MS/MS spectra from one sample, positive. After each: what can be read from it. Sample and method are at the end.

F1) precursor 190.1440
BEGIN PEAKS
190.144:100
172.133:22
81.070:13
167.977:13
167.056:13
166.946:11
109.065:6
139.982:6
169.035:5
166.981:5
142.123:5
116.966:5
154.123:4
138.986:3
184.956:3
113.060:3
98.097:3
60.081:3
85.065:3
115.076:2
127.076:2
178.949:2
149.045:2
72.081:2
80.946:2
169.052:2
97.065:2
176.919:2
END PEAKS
Likely formula C9H19NO3 ([M+H]+, ion C9H20NO3+). tR 35 s.

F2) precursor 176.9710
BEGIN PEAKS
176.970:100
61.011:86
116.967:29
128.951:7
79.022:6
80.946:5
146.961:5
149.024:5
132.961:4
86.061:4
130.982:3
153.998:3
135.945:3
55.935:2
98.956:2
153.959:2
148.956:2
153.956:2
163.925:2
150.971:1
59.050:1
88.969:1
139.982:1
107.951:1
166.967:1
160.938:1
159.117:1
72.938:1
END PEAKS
Likely inorganic or metal-containing ion. (p = 0.80). tR 38 s.

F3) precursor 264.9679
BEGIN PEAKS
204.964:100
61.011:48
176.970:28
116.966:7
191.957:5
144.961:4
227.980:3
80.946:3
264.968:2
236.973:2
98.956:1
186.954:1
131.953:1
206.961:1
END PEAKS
Likely inorganic or metal-containing ion. (p = 0.80). tR 39 s.

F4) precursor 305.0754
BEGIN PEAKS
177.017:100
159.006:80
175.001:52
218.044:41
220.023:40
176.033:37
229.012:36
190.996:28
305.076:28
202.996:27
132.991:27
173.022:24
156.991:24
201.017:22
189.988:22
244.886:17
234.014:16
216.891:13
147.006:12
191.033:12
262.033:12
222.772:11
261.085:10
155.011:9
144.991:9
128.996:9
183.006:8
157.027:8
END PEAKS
Precursor loses C5H7NO3 to 176.033. tR 40 s.

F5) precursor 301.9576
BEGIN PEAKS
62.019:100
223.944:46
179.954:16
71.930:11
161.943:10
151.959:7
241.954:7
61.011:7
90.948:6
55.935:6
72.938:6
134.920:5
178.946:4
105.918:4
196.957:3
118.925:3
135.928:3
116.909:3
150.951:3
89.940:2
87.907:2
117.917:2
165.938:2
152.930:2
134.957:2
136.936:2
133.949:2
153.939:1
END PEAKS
Likely inorganic or metal-containing ion. (p = 0.80). tR 40 s.

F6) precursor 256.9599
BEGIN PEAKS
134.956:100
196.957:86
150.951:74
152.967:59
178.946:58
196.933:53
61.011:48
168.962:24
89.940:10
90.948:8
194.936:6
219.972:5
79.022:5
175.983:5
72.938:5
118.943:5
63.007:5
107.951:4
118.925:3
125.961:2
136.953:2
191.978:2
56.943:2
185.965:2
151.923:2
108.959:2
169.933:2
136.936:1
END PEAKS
Likely inorganic or metal-containing ion. (p = 0.80). tR 40 s.

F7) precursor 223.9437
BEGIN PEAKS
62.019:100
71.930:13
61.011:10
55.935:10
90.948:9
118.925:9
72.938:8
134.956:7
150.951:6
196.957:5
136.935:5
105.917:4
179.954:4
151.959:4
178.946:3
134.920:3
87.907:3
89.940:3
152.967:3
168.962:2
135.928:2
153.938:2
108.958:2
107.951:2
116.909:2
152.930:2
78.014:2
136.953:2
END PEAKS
Likely inorganic or metal-containing ion. (p = 0.80). tR 40 s.

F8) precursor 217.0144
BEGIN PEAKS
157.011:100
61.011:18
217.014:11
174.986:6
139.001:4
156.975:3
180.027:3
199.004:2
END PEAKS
Tentative composition C6H10NaO5S+. This spectrum alone may not be enough to confirm it. (p = 0.67). tR 41 s.
Peak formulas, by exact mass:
  m/z 217.014 C6H10NaO5S+ (precursor)
  m/z 157.011 C4H6NaO5+ loss of C2H4S
  m/z 139.001 C4H4NaO4+ loss of C2H6OS
  m/z 61.011 C2H5S+

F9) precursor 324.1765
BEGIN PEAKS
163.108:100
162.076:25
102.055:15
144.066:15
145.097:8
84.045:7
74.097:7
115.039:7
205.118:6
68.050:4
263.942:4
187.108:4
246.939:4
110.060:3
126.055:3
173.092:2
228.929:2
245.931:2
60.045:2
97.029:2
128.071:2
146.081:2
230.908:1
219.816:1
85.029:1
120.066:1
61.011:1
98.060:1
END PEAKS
Likely formula C12H25N3O7 ([M+H]+, ion C12H26N3O7+). Class: Organooxygen compounds. (p = 0.99). tR 42 s.
Peak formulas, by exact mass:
  m/z 205.118 C8H17N2O4+
  m/z 187.108 C8H15N2O3+
  m/z 163.108 C6H15N2O3+
  m/z 162.076 C6H12NO4+
  m/z 145.097 C6H13N2O2+
  m/z 144.066 C6H10NO3+
  m/z 115.039 C5H7O3+
  m/z 102.055 C4H8NO2+
  m/z 84.045 C4H6NO+
  m/z 74.097 C4H12N+
  m/z 68.050 C4H6N+
Structure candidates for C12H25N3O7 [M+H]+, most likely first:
  4-O-(6-Amino-6-deoxy-glucopyranosyl)-2-deoxy-streptamine, NCC1OC(OC2C(N)CC(N)C(O)C2O)C(O)C(O)C1O, p=0.27
  Paromamine, NC1CC(N)C(OC2OC(CO)C(O)C(O)C2N)C(O)C1O, p=0.21
  Tobramycin, fragment AB or degraded, NC1CC(N)C(OC2OC(CO)C(O)C(N)C2O)C(O)C1O, p=0.10
  none of these, p=0.42

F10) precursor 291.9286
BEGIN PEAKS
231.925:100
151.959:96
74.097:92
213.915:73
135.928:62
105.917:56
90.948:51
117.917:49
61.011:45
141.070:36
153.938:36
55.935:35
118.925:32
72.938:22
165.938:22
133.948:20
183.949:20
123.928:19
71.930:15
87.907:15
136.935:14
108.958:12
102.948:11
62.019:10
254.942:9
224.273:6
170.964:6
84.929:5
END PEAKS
Likely inorganic or metal-containing ion. (p = 0.80). tR 42 s.

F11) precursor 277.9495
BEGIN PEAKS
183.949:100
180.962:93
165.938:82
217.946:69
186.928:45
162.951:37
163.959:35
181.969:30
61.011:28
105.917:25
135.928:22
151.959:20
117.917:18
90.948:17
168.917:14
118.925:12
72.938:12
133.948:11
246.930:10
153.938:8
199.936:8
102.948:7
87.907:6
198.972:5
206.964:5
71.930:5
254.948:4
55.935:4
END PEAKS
Likely inorganic or metal-containing ion. (p = 0.80). tR 43 s.

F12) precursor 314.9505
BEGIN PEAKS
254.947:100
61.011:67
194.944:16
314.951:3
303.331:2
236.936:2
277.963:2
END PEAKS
Likely inorganic or metal-containing ion. (p = 0.80). tR 43 s.

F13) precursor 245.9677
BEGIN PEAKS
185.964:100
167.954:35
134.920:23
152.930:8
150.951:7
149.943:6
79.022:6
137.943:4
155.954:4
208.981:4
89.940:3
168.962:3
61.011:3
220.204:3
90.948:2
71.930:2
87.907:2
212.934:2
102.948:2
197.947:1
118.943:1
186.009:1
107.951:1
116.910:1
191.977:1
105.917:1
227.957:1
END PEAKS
Likely inorganic or metal-containing ion. (p = 0.80). tR 44 s.

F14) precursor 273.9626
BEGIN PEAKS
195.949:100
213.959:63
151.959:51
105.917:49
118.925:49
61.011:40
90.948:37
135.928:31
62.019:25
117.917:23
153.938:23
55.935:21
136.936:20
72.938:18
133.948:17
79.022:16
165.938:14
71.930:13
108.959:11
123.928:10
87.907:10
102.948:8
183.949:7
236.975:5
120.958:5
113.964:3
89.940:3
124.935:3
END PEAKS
Likely inorganic or metal-containing ion. (p = 0.80). tR 44 s.

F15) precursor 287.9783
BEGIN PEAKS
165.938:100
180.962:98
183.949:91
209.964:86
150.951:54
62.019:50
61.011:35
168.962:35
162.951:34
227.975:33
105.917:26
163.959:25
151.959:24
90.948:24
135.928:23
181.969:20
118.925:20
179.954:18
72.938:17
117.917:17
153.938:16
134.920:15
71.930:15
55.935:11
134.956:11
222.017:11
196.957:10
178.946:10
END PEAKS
Likely inorganic or metal-containing ion. (p = 0.80). tR 45 s.

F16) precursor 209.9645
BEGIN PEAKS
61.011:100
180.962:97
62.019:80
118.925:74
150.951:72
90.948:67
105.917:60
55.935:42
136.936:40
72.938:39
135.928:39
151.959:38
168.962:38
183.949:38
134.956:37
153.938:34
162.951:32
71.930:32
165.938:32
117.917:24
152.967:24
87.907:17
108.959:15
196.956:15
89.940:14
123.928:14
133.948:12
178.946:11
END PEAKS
Likely inorganic or metal-containing ion. (p = 0.80). tR 45 s.

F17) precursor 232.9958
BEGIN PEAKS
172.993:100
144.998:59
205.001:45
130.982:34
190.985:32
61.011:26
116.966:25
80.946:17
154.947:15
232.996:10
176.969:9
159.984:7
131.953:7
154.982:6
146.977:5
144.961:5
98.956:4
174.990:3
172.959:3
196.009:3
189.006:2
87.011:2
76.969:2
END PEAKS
Likely inorganic or metal-containing ion. A better scan would help confirm this. (p = 0.78). tR 45 s.

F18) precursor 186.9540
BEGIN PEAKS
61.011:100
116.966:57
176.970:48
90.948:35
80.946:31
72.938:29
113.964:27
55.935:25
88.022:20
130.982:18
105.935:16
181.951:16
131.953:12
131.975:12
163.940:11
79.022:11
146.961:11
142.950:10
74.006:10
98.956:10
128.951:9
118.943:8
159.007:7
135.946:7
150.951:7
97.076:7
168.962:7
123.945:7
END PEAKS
Likely inorganic or metal-containing ion. (p = 0.80). tR 47 s.

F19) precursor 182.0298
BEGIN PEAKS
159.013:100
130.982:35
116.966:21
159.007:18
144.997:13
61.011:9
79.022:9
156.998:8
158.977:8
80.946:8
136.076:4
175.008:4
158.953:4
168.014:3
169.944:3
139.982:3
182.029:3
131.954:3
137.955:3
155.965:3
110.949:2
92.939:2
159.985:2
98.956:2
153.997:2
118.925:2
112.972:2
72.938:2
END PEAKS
Likely inorganic or metal-containing ion. A better scan would help confirm this. (p = 0.76). tR 47 s.

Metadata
Instrument: Q Exactive HF
Preparation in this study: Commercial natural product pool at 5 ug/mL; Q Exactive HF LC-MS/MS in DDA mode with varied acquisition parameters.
Dose: 5 ug/mL
Method: DDA, MS2 resolution 30K
Material: commercial natural products pool
Project: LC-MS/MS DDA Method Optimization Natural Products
Tags: Natural compounds, Parameters, DDA
Repository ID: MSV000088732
